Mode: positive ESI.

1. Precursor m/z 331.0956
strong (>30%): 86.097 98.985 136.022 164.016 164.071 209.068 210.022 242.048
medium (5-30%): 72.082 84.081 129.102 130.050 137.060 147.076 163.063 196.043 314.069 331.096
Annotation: Tentative composition C13H19N2O6S+. Energy setting: 27.5.
Peaks: 72.082 C4H10N+ | 84.081 C5H10N+ | 86.097 C5H12N+ | 129.102 C6H13N2O+ | 130.050 C5H8NO3+ | 136.022 C7H6NS+ | 137.060 C8H9O2+ | 147.076 C5H11N2O3+ | 163.063 C9H9NO2+• | 164.016 C8H6NOS+ | 164.071 C9H10NO2+ | 196.043 C9H10NO2S+ | 209.068 C10H11NO4+• | 210.022 C9H8NO3S+ | 242.048 C10H12NO4S+ | 314.069 C13H16NO6S+ | 331.096 precursor

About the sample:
Organism listed for the study: Portulaca oleracea
Acquired on: Q Exactive
Project: Reference metabolome of Portulaca oleracea, several tissues, redundant spectra removed
